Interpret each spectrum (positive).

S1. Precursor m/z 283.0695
Intense: m/z 192.050 [C7H9N2NaO3+•], 219.073 [C9H12N2NaO3+], 220.078, 283.073 [C10H16N2NaO4S+ (precursor)]
Moderate: m/z 57.071 [C4H9+], 84.960, 127.077, 156.890, 157.965, 159.909, 183.971, 193.055, 195.039 [C6H8N2NaO4+], 200.938, 201.058 [C9H13O3S+], 201.865, 202.878, 203.100, 204.921, 207.020 [C7H8N2NaO2S+], 213.047, 220.097, 222.792, 241.195, 252.024, 268.099
Faint: m/z 102.126, 184.910
Call: Tentative composition C10H16N2NaO4S+. Class: Carboxylic acids and derivatives. Confidence 0.60. Eluted at 3.8 min.

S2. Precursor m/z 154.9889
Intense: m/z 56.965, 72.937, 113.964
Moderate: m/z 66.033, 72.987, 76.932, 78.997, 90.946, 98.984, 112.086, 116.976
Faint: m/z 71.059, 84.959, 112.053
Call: Likely inorganic or metal-containing ion. Confidence 0.80. Eluted at 3.7 min.

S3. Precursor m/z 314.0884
Intense: m/z 97.028 [C5H5O2+], 136.061
Moderate: m/z 57.033 [C3H5O+], 84.959, 120.092, 137.067, 164.057 [C6H6N5O+], 232.084 [C10H10N5O2+]
Faint: m/z 109.065 [C7H9O+], 143.014, 178.074
Call: C11H16N5O4S+; most likely C11H15N5O4S as [M+H]+. No structure assigned. Confidence 0.94. Eluted at 3.8 min.
Possible structures for C11H15N5O4S [M+H]+ (probability): 5'-Deoxy-5'-(methylsulfinyl)adenosine, C[S+]([O-])CC1OC(n2cnc3c(N)ncnc32)C(O)C1O: 0.30; not listed: 0.70

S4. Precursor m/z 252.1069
Intense: m/z 136.062 [C5H6N5+]
Moderate: m/z 137.066, 194.129, 195.112
Faint: m/z 99.043 [C5H7O2+], 112.082, 168.123
Call: Tentatively Deoxyadenosine, Nc1ncnc2c1ncn2C1CC(O)C(CO)O1 or a related isomer (C10H13N5O3, [M+H]+). Confidence 0.63. Eluted at 3.9 min.
Possible structures for C10H13N5O3 [M+H]+ (probability): Deoxyadenosine, Nc1ncnc2c1ncn2C1CC(O)C(CO)O1: 0.39; 5'-deoxyadenosine, CC1OC(n2cnc3c(N)ncnc32)C(O)C1O: 0.06; cordycepin, Nc1ncnc2c1ncn2C1OC(CO)CC1O: 0.05; not listed: 0.50

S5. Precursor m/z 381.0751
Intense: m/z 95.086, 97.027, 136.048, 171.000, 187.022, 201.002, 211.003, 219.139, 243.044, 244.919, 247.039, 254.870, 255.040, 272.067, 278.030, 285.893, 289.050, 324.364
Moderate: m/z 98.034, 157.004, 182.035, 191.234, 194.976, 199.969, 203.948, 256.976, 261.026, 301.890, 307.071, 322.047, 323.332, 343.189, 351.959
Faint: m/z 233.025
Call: Small ions: 98.034 C3H4N3O+, 95.086 C7H11+. Formula: undetermined. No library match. Eluted at 2.8 min.

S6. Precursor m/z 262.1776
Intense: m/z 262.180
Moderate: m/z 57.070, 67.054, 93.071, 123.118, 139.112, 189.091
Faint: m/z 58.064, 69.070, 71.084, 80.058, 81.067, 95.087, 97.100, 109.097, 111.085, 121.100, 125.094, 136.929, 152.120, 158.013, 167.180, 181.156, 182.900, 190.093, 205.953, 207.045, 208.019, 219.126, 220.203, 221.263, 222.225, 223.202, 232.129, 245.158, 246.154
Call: Ion formula C16H24NO2+; adduct and structure open. Eluted at 7.6 min.

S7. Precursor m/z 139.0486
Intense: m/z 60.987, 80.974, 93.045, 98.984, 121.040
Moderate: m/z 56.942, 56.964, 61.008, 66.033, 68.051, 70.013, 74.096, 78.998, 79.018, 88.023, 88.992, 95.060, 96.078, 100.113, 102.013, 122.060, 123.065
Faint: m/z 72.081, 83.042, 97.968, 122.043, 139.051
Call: C6H7N2O2+; most likely C6H6N2O2 as [M+H]+. No structure assigned. Much of the strong signal is not assigned to this ion. Eluted at 3.1 min.

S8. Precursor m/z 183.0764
Intense: m/z 84.959, 98.984 [H4O4P+]
Moderate: m/z 56.942, 97.969, 99.985
Call: Tentatively Triethyl phosphate, CCOP(=O)(OCC)OCC or a related isomer (C6H15O4P, [M+H]+). Class: Organic phosphoric acids and derivatives. Confidence 0.65. Eluted at 9.6 min.
Possible structures for C6H15O4P [M+H]+ (probability): Triethyl phosphate, CCOP(=O)(OCC)OCC: 0.39; not listed: 0.61

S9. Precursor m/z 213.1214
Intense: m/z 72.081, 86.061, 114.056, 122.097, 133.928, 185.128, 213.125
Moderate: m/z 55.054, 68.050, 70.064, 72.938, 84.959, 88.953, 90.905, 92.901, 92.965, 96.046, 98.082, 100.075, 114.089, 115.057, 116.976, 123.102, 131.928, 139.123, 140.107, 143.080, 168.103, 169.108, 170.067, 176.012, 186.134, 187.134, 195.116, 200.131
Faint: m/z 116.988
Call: Mass differences fit CO to 185.128, C2H2O3 to 139.123. Formula candidates: C10H17N2O3+ (59% of fragment height). Top candidate: [M+H]+ of C10H16N2O3. Assuming C10H17N2O3+: assigned ions: 185.128 C9H17N2O2+, 140.107 C8H14NO+, 139.123 C8H15N2+, 122.097 C8H12N+, 114.056 C5H8NO2+, 86.061 C4H8NO+, 72.081 C4H10N+, 70.064 C4H8N+, 68.050 C4H6N+, 55.054 C4H7+. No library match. Eluted at 8.8 min.

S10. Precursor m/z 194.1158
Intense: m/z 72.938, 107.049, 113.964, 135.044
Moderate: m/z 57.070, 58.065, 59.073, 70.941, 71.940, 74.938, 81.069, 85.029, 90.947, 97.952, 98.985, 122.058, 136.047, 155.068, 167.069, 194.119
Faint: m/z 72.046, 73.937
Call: C11H16NO2+; most likely C11H15NO2 as [M+H]+. No structure assigned. Much of the strong signal is not assigned to this ion. Eluted at 7.5 min.

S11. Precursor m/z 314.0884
Intense: m/z 97.028 [C5H5O2+], 136.061
Moderate: m/z 98.032, 137.065
Faint: m/z 224.928
Call: C11H16N5O4S+; most likely C11H15N5O4S as [M+H]+. No structure assigned. Class: 5'-deoxyribonucleosides. Confidence 0.95. Eluted at 3.2 min.
Possible structures for C11H15N5O4S [M+H]+ (probability): 5'-Deoxy-5'-(methylsulfinyl)adenosine, C[S+]([O-])CC1OC(n2cnc3c(N)ncnc32)C(O)C1O: 0.30; not listed: 0.70

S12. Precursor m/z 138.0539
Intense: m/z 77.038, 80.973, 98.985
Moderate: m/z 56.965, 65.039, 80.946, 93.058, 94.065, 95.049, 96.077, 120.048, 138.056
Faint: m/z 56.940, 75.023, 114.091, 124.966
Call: Ion formula C7H8NO2+; adduct and structure open. Much of the strong signal is not assigned to this ion. Eluted at 9.0 min.

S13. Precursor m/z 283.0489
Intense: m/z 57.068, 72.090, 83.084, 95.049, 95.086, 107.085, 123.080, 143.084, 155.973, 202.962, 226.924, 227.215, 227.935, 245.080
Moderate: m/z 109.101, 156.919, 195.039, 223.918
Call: Small ions: 107.085 C8H11+, 95.086 C7H11+. Formula: undetermined. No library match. Eluted at 7.0 min.

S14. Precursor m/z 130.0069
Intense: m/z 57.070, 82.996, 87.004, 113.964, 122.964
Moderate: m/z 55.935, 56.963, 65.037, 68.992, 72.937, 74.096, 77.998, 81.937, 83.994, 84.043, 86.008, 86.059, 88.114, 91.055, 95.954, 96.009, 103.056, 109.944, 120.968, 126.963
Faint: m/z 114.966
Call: Probably not a sample metabolite as such: iron adduct ion, FeC4H10O+. Confidence 0.97. Eluted at 7.5 min.

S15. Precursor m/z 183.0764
Intense: m/z 98.985 [H4O4P+]
Moderate: m/z 56.941, 60.957, 80.973 [H2O3P+], 84.960, 97.969
Call: [M+H]+ of C6H15O4P; best candidate, uncertain: Triethyl phosphate, CCOP(=O)(OCC)OCC. The call may need more than this one scan. Confidence 0.51. Eluted at 8.5 min.
Possible structures for C6H15O4P [M+H]+ (probability): Triethyl phosphate, CCOP(=O)(OCC)OCC: 0.51; not listed: 0.49

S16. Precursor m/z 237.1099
Intense: m/z 55.017 [C3H3O+], 55.054 [C4H7+], 57.070 [C4H9+], 83.049 [C5H7O+], 107.050 [C7H7O+], 111.044 [C6H7O2+], 125.023 [C6H5O3+], 153.055 [C8H9O3+], 181.049 [C9H9O4+]
Moderate: m/z 69.032, 71.085 [C5H11+], 83.086 [C6H11+], 95.086 [C7H11+], 107.085 [C8H11+], 109.026, 111.080 [C7H11O+], 114.943, 121.029 [C7H5O2+], 122.104, 125.059, 126.027, 126.062, 128.949, 137.022, 138.011, 139.040 [C7H7O3+], 175.075 [C11H11O2+], 177.092 [C11H13O2+], 177.167, 181.122 [C11H17O2+], 191.108 [C12H15O2+], 192.081, 195.102 [C11H15O3+], 195.957, 209.119, 237.110 [C13H17O4+ (precursor)]
Call: C13H17O4+; most likely C13H16O4 as [M+H]+. No structure assigned. Confidence 0.84. Eluted at 4.7 min.

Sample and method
Source: Streptomyces sp.
Strain: CBMAI 2043
Material: culture broth
Data set: Endophytic Streptomyces sp. CBMAI 2043
